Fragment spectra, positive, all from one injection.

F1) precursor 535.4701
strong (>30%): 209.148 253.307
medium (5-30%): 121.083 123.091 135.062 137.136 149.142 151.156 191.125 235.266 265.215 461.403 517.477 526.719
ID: Ion formula C34H63O4+; adduct and structure open. This scan alone may not settle the call. Some main peaks are unassigned, so the spectrum may be mixed. Observed at 18.1 min.

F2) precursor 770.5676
strong (>30%): 184.036 [C8H8O5+•] 645.506 646.481 [C35H69NO7P+]
ID: Tentative composition C43H81NO8P+. Observed at 18.1 min.

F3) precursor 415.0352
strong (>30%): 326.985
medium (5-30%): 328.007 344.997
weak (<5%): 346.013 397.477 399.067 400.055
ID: Reads as inorganic or metal-containing ion. This scan alone may not settle the call. Observed at 18.5 min.

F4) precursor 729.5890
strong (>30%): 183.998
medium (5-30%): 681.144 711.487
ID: Tentative composition C41H82N2O6P+. This scan alone may not settle the call. Some main peaks are unassigned, so the spectrum may be mixed. Observed at 18.5 min.

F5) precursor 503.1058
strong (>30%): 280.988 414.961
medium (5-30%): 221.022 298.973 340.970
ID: Reads as siloxane background ion. This scan alone may not settle the call. Observed at 18.5 min.

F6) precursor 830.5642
strong (>30%): 146.982 [C2H5NaO4P+] 647.501
medium (5-30%): 625.519 [C41H69O4+] 771.494 [C43H73NaO8P+] 830.567 [C46H82NNaO8P+ precursor]
weak (<5%): 339.289 515.253
ID: Likely formula C46H82NO8P ([M+Na]+, ion C46H82NNaO8P+). Class: Glycerophospholipids. Observed at 18.8 min.

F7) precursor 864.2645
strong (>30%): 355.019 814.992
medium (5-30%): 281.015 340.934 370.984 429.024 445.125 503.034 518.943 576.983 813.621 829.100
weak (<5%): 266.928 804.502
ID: Reads as siloxane background ion. This scan alone may not settle the call. Observed at 18.8 min.

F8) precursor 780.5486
strong (>30%): 146.982 [C2H5NaO4P+] 575.504 [C37H67O4+] 597.485 721.477 [C39H71NaO8P+] 780.551 [C42H80NNaO8P+ precursor]
weak (<5%): 465.237
ID: Likely formula C42H80NO8P ([M+Na]+, ion C42H80NNaO8P+). Class: Glycerophospholipids. Observed at 18.8 min.

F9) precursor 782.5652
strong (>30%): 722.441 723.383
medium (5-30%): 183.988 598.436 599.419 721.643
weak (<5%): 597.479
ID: Tentative composition C44H81NO8P+. This scan alone may not settle the call. Some main peaks are unassigned, so the spectrum may be mixed. Observed at 19.1 min.

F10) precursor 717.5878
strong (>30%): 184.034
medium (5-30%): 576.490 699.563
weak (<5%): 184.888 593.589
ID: Ion formula C40H82N2O6P+; adduct and structure open. This scan alone may not settle the call. Some main peaks are unassigned, so the spectrum may be mixed. Observed at 19.3 min.

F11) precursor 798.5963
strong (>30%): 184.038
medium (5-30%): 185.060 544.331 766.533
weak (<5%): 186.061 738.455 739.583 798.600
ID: Tentative composition C45H85NO8P+. This scan alone may not settle the call. Observed at 19.3 min.

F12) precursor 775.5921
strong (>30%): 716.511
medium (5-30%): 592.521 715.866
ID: Tentative composition C42H84N2O8P+. This scan alone may not settle the call. Observed at 19.3 min.

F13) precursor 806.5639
strong (>30%): 146.982 [C2H5NaO4P+] 623.501 747.493 [C41H73NaO8P+] 806.566 [C44H82NNaO8P+ precursor]
medium (5-30%): 184.073 601.519 [C39H69O4+]
weak (<5%): 491.253
ID: Probably PC 36:3, C44H82NO8P, as [M+Na]+. Observed at 19.4 min.

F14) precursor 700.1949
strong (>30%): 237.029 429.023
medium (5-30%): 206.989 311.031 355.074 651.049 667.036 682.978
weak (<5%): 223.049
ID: Reads as siloxane background ion. This scan alone may not settle the call. Observed at 19.4 min.

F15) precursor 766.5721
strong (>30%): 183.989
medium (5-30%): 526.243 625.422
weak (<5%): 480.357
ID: Tentative composition C44H81NO7P+. This scan alone may not settle the call. Observed at 19.6 min.

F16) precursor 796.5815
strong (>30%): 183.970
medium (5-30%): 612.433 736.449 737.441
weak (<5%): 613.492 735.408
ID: Tentative composition C45H83NO8P+. This scan alone may not settle the call. Some main peaks are unassigned, so the spectrum may be mixed. Observed at 19.6 min.

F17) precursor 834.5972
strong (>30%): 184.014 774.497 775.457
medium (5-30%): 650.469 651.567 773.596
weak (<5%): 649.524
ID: Tentative composition C48H85NO8P+. This scan alone may not settle the call. Some main peaks are unassigned, so the spectrum may be mixed. Observed at 19.7 min.

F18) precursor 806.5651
strong (>30%): 146.982 [C2H5NaO4P+] 623.501 747.493 [C41H73NaO8P+] 806.565 [C44H82NNaO8P+ precursor]
medium (5-30%): 184.073 601.519 [C39H69O4+]
weak (<5%): 185.077 491.253
ID: Probably PC 36:3, C44H82NO8P, as [M+Na]+. Observed at 19.8 min.

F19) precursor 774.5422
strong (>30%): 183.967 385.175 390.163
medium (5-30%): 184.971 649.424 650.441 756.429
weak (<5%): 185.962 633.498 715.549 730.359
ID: Tentative composition C45H77NO7P+. This scan alone may not settle the call. Observed at 19.8 min.

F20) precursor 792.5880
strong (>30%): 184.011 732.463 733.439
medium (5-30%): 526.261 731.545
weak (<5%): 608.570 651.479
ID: Tentative composition C46H83NO7P+. Some main peaks are unassigned, so the spectrum may be mixed. Observed at 19.9 min.

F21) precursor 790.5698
strong (>30%): 607.505 731.498 [C41H73NaO7P+]
medium (5-30%): 146.982 [C2H5NaO4P+] 585.524 [C39H69O3+] 790.571 [C44H82NNaO7P+ precursor]
ID: Likely formula C44H82NO7P ([M+Na]+, ion C44H82NNaO7P+). Class: Glycerophospholipids. Observed at 19.9 min.

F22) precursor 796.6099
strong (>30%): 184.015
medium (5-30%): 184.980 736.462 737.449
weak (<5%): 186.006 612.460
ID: Tentatively the lipid PC O-38:5 (C46H84NO7P, [M+H]+). The selected precursor is its M+2 isotope peak. Observed at 20.0 min.

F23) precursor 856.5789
strong (>30%): 146.982 [C2H5NaO4P+] 673.515
medium (5-30%): 651.534 [C43H71O4+] 797.508 [C45H75NaO8P+]
weak (<5%): 469.268 513.237 [C27H39NaO6P+] 856.582 [C48H84NNaO8P+ precursor]
ID: Tentatively the lipid PC 40:6 (C48H84NO8P, [M+Na]+). Observed at 20.1 min.

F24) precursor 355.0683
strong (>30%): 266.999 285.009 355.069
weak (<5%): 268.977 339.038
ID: Reads as siloxane background ion. Observed at 20.2 min.

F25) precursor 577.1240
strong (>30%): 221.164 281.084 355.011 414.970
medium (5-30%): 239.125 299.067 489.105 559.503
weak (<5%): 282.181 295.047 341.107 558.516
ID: Reads as siloxane background ion. This scan alone may not settle the call. Observed at 20.2 min.

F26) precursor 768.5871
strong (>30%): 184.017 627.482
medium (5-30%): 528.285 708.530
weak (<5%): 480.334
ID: Tentative composition C44H83NO7P+. Observed at 20.4 min.

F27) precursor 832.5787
strong (>30%): 146.982 [C2H5NaO4P+] 649.516
medium (5-30%): 341.304 [C21H41O3+] 489.237 [C25H39NaO6P+] 627.534 773.508 [C43H75NaO8P+]
weak (<5%): 832.582 [C46H84NNaO8P+ precursor]
ID: Tentatively the lipid PC 38:4 (C46H84NO8P, [M+Na]+). Observed at 20.6 min.

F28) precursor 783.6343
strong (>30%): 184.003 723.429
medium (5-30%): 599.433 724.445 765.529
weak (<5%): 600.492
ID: Ion formula C45H88N2O6P+; adduct and structure open. This scan alone may not settle the call. Observed at 20.6 min.

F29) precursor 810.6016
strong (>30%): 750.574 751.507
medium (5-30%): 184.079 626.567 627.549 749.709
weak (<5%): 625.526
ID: Tentative composition C46H85NO8P+. This scan alone may not settle the call. Observed at 21.0 min.

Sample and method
Organism or sample type: Homo sapiens
Mass spectrometer: LTQ Velos ETD
Study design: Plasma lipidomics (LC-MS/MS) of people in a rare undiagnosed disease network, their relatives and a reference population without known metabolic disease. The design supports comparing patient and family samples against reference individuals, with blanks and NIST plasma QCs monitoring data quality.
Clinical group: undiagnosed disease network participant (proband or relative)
Material: blood plasma
Method: LC-MS/MS lipidomics positive mode
Data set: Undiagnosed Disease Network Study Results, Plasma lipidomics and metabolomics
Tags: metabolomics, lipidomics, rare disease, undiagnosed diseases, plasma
